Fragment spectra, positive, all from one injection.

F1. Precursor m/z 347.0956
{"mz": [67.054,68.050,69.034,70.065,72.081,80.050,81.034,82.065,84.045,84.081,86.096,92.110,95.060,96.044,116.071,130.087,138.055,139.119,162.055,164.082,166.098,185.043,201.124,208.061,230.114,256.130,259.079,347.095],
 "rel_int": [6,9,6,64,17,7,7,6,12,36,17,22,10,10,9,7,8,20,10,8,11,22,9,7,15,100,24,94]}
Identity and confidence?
Neutral losses: C6H10O5 to 185.043. Low-mass fragments fit 166.098 C8H12N3O+, 138.055 C7H8NO2+, 130.087 C6H12NO2+, 116.071 C5H10NO2+, 96.044 C5H6NO+, 95.060 C5H7N2+, 86.096 C5H12N+, 84.081 C5H10N+, 84.045 C4H6NO+, 82.065 C5H8N+, 81.034 C5H5O+, 80.050 C5H6N+, 72.081 C4H10N+, 70.065 C4H8N+, 69.034 C4H5O+, 68.050 C4H6N+, 67.054 C5H7+. Often a marker: 86.096 (leucine or isoleucine immonium), 84.081 (lysine or pipecolate immonium), 70.065 (proline immonium); isomers are possible. RT 10.6 min. CE 53.

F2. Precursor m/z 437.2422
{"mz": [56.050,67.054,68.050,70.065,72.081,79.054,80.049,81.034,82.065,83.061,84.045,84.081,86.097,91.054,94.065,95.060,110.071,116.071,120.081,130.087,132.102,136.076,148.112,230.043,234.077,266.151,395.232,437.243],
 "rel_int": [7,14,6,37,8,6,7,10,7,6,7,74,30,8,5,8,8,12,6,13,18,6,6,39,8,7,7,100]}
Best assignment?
Low-mass fragments fit 148.112 C10H14N+, 136.076 C8H10NO+, 132.102 C6H14NO2+, 130.087 C6H12NO2+, 120.081 C8H10N+, 116.071 C5H10NO2+, 110.071 C5H8N3+, 95.060 C5H7N2+, 94.065 C6H8N+, 91.054 C7H7+, 86.097 C5H12N+, 84.081 C5H10N+, 84.045 C4H6NO+, 83.061 C4H7N2+, 82.065 C5H8N+, 81.034 C5H5O+, 80.049 C5H6N+, 79.054 C6H7+, 72.081 C4H10N+, 70.065 C4H8N+, 68.050 C4H6N+, 67.054 C5H7+, 56.050 C3H6N+. Often a marker: 86.097 (leucine or isoleucine immonium), 84.081 (lysine or pipecolate immonium), 70.065 (proline immonium); isomers are possible. Candidate ion formulas, none certain: C24H34N2NaO4+ 0.14. RT 10.7 min. CE 53.

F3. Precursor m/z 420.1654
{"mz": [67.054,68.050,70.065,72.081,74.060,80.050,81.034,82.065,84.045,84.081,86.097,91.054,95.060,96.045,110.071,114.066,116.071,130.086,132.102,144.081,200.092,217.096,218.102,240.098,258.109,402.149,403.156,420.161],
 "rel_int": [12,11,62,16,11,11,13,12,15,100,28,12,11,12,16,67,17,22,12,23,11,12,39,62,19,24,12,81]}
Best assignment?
Low-mass fragments fit 144.081 C10H10N+, 132.102 C6H14NO2+, 130.086 C6H12NO2+, 116.071 C5H10NO2+, 114.066 C4H8N3O+, 110.071 C5H8N3+, 96.045 C5H6NO+, 95.060 C5H7N2+, 91.054 C7H7+, 86.097 C5H12N+, 84.081 C5H10N+, 84.045 C4H6NO+, 82.065 C5H8N+, 81.034 C5H5O+, 80.050 C5H6N+, 74.060 C3H8NO+, 72.081 C4H10N+, 70.065 C4H8N+, 68.050 C4H6N+, 67.054 C5H7+. Often a marker: 110.071 (histidine immonium), 86.097 (leucine or isoleucine immonium), 84.081 (lysine or pipecolate immonium); isomers are possible. Candidate ion formulas, none certain: C16H27ClN5O6+ 0.10. RT 10.7 min. CE 53.

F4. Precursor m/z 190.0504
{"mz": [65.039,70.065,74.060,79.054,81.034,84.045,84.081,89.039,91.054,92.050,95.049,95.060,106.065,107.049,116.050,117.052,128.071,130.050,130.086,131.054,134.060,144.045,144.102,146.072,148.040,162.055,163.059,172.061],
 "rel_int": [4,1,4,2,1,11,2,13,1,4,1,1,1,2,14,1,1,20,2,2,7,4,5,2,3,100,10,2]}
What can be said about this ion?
Tentatively Kynurenic acid, O=C(O)c1cc(=O)c2ccccc2[nH]1 (C10H7NO3, [M+H]+). RT 10.7 min. CE 53.
Annotated peaks: m/z 162.055 C9H8NO2+ (loss of CO); m/z 144.045 C9H6NO+ (loss of CH2O2); m/z 134.060 C8H8NO+ (loss of C2O2); m/z 116.050 C8H6N+ (loss of C2H2O3); m/z 92.050 C6H6N+ (loss of C4H2O3); m/z 89.039 C7H5+; m/z 65.039 C5H5+
Ranked candidates for C10H7NO3 [M+H]+: Kynurenic acid, O=C(O)c1cc(=O)c2ccccc2[nH]1: 60%; 8-hydroxy-2-quinolinecarboxylic acid, O=C(O)c1ccc2cccc(O)c2n1: 5%; none of these: 35%

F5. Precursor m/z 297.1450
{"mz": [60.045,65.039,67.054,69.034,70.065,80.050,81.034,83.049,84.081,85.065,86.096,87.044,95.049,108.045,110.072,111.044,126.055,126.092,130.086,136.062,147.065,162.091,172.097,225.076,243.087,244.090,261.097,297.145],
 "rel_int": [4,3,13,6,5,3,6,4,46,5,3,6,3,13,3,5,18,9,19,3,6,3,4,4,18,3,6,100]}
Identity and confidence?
Best ion formula, uncertain: C14H21N2O5+. RT 10.7 min. CE 53.
Annotated peaks: m/z 297.145 C14H21N2O5+ precursor; m/z 225.076 C11H13O5+ (loss of C3H8N2); m/z 172.097 C8H14NO3+; m/z 162.091 C10H12NO+; m/z 147.065 C6H11O4+; m/z 130.086 C6H12NO2+; m/z 126.092 C7H12NO+; m/z 126.055 C6H8NO2+; m/z 111.044 C6H7O2+; m/z 108.045 C6H6NO+; m/z 95.049 C6H7O+; m/z 87.044 C4H7O2+; m/z 86.096 C5H12N+; m/z 85.065 C5H9O+; m/z 84.081 C5H10N+; m/z 83.049 C5H7O+; m/z 81.034 C5H5O+; m/z 80.050 C5H6N+; m/z 70.065 C4H8N+; m/z 69.034 C4H5O+; m/z 67.054 C5H7+; m/z 65.039 C5H5+; m/z 60.045 C2H6NO+

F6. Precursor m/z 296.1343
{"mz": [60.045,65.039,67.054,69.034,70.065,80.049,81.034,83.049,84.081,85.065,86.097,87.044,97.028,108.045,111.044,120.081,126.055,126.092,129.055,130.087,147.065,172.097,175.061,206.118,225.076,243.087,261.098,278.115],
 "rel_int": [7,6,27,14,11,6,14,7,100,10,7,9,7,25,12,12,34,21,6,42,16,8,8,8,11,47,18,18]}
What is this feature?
Neutral losses: H2O + NH3 to 261.098. Low-mass fragments fit 172.097 C8H14NO3+, 147.065 C6H11O4+, 130.087 C6H12NO2+, 129.055 C6H9O3+, 126.092 C7H12NO+, 87.044 C4H7O2+, 86.097 C5H12N+, 85.065 C5H9O+, 84.081 C5H10N+, 83.049 C5H7O+, 81.034 C5H5O+, 80.049 C5H6N+, 70.065 C4H8N+, 69.034 C4H5O+, 67.054 C5H7+, 65.039 C5H5+, 60.045 C2H6NO+. Often a marker: 84.081 (lysine or pipecolate immonium); isomers are possible. RT 10.7 min. CE 53.

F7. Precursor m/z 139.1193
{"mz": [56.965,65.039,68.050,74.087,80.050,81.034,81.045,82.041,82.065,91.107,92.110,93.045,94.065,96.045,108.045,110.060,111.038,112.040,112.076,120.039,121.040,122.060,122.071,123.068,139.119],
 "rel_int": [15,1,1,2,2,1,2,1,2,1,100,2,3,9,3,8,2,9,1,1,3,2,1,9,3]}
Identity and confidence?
No confident match or formula. RT 10.7 min. CE 53.

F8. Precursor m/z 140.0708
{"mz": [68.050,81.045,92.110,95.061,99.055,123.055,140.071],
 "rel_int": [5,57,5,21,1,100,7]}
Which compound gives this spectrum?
Best ion formula, uncertain: C7H10NO2+. Possibly formed in the source. Some main peaks are unassigned, so the spectrum may be mixed. RT 10.7 min. CE 53.

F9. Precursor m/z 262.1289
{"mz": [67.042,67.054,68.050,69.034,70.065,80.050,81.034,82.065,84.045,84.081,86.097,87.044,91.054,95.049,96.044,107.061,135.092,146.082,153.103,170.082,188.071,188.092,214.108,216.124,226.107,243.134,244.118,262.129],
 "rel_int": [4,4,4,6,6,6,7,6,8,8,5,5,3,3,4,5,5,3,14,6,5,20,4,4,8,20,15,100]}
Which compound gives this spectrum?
C11H20NO6+; most likely C11H19NO6 as [M+H]+. No structure assigned. RT 10.7 min. CE 53.
Annotated peaks: m/z 262.129 C11H20NO6+ precursor; m/z 244.118 C11H18NO5+ (loss of H2O); m/z 226.107 C11H16NO4+ (loss of 2 H2O); m/z 216.124 C10H18NO4+ (loss of CH2O2); m/z 214.108 C10H16NO4+ (loss of CH4O2); m/z 188.092 C8H14NO4+ (loss of C3H6O2); m/z 170.082 C8H12NO3+ (loss of C3H8O3); m/z 146.082 C6H12NO3+; m/z 96.044 C5H6NO+; m/z 95.049 C6H7O+; m/z 91.054 C7H7+; m/z 87.044 C4H7O2+; m/z 86.097 C5H12N+; m/z 84.081 C5H10N+; m/z 84.045 C4H6NO+; m/z 82.065 C5H8N+; m/z 81.034 C5H5O+; m/z 80.050 C5H6N+; m/z 70.065 C4H8N+; m/z 69.034 C4H5O+; m/z 68.050 C4H6N+; m/z 67.054 C5H7+
Ranked candidates for C11H19NO6 [M+H]+: Mycosporine serinol, COC1=C(NC(CO)CO)CC(O)(CO)CC1=O: 13%; none of these: 87%

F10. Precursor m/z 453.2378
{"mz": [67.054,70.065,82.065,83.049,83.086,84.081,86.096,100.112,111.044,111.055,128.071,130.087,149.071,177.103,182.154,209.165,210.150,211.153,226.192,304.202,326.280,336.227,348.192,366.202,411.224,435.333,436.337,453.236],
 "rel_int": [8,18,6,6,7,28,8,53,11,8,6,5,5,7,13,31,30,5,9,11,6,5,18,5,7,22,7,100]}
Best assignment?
Low-mass fragments fit 130.087 C6H12NO2+, 128.071 C6H10NO2+, 111.055 C5H7N2O+, 111.044 C6H7O2+, 100.112 C6H14N+, 86.096 C5H12N+, 84.081 C5H10N+, 83.086 C6H11+, 83.049 C5H7O+, 82.065 C5H8N+, 70.065 C4H8N+, 67.054 C5H7+. Often a marker: 86.096 (leucine or isoleucine immonium), 84.081 (lysine or pipecolate immonium), 70.065 (proline immonium); isomers are possible. The spectrum may be mixed. RT 10.8 min. CE 53.

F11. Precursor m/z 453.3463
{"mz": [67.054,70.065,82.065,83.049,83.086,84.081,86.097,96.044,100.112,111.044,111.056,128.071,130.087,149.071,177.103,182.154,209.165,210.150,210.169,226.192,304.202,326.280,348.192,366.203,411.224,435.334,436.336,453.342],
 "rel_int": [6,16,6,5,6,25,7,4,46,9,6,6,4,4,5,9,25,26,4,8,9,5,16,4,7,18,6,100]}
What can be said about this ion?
Low-mass fragments fit 130.087 C6H12NO2+, 128.071 C6H10NO2+, 111.056 C5H7N2O+, 111.044 C6H7O2+, 100.112 C6H14N+, 96.044 C5H6NO+, 86.097 C5H12N+, 84.081 C5H10N+, 83.086 C6H11+, 83.049 C5H7O+, 82.065 C5H8N+, 70.065 C4H8N+, 67.054 C5H7+. Often a marker: 84.081 (lysine or pipecolate immonium), 70.065 (proline immonium); isomers are possible. RT 10.8 min. CE 53.

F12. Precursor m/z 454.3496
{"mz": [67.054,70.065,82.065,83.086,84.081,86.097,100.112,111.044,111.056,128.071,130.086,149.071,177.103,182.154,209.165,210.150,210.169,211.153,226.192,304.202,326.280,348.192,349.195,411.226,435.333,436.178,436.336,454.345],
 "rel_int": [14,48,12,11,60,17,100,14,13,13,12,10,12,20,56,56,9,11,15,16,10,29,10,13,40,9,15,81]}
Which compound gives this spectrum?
Low-mass fragments fit 130.086 C6H12NO2+, 128.071 C6H10NO2+, 111.056 C5H7N2O+, 111.044 C6H7O2+, 100.112 C6H14N+, 86.097 C5H12N+, 84.081 C5H10N+, 83.086 C6H11+, 82.065 C5H8N+, 70.065 C4H8N+, 67.054 C5H7+. Often a marker: 86.097 (leucine or isoleucine immonium), 84.081 (lysine or pipecolate immonium), 70.065 (proline immonium); isomers are possible. RT 10.8 min. CE 53.

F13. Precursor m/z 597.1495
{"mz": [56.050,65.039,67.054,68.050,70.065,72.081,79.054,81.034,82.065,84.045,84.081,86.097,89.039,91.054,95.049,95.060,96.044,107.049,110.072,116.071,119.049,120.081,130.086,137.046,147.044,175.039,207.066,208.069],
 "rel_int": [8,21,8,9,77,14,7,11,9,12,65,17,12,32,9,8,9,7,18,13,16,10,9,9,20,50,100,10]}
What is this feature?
Low-mass fragments fit 137.046 C5H5N4O+, 130.086 C6H12NO2+, 120.081 C8H10N+, 116.071 C5H10NO2+, 110.072 C5H8N3+, 107.049 C7H7O+, 96.044 C5H6NO+, 95.060 C5H7N2+, 95.049 C6H7O+, 91.054 C7H7+, 89.039 C7H5+, 86.097 C5H12N+, 84.081 C5H10N+, 84.045 C4H6NO+, 82.065 C5H8N+, 81.034 C5H5O+, 79.054 C6H7+, 72.081 C4H10N+, 70.065 C4H8N+, 68.050 C4H6N+, 67.054 C5H7+, 65.039 C5H5+, 56.050 C3H6N+. Often a marker: 110.072 (histidine immonium), 91.054 (benzyl or tropylium), 86.097 (leucine or isoleucine immonium); isomers are possible. RT 10.8 min. CE 53.

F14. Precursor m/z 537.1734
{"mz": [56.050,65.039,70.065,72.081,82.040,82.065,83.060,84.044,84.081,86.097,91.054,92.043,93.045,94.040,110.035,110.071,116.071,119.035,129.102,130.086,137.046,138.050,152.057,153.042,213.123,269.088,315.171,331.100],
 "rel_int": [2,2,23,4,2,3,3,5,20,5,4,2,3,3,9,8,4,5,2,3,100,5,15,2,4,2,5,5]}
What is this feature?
Low-mass fragments fit 137.046 C5H5N4O+, 110.071 C5H8N3+, 110.035 C4H4N3O+, 86.097 C5H12N+, 84.081 C5H10N+, 70.065 C4H8N+. Often a marker: 84.081 (lysine or pipecolate immonium), 70.065 (proline immonium); isomers are possible. Candidate ion formulas, none certain: C25H25N6O8+ 0.36. RT 10.8 min. CE 53.

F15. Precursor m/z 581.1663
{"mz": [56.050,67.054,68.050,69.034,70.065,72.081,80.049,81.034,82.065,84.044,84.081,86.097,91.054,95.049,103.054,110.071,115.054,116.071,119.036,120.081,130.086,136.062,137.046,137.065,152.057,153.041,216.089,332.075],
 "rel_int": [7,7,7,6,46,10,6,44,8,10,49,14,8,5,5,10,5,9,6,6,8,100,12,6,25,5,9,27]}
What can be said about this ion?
Low-mass fragments fit 137.046 C5H5N4O+, 136.062 C5H6N5+, 130.086 C6H12NO2+, 120.081 C8H10N+, 119.036 C5H3N4+, 116.071 C5H10NO2+, 115.054 C9H7+, 110.071 C5H8N3+, 103.054 C8H7+, 91.054 C7H7+, 86.097 C5H12N+, 84.081 C5H10N+, 84.044 C4H6NO+, 82.065 C5H8N+, 81.034 C5H5O+, 80.049 C5H6N+, 72.081 C4H10N+, 70.065 C4H8N+, 69.034 C4H5O+, 68.050 C4H6N+, 67.054 C5H7+, 56.050 C3H6N+. Often a marker: 136.062 (protonated adenine), 84.081 (lysine or pipecolate immonium), 70.065 (proline immonium); isomers are possible. RT 10.8 min. CE 53.

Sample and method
Species named by the depositors: Mus musculus
Acquired on: Thermo Q Exactive Orbitrap
Study design: Germ-free NOD mice were colonized with stool microbiota from human trial participants who did or did not respond to short-chain fatty acid biotherapy. Stool metabolomes of the pups were compared between mice receiving responder and non-responder microbiota.
This injection: material: Feces; chromatography: HILIC; Merck SeQuant ZIC-pHILIC (150 x 2.1mm,5um)
Data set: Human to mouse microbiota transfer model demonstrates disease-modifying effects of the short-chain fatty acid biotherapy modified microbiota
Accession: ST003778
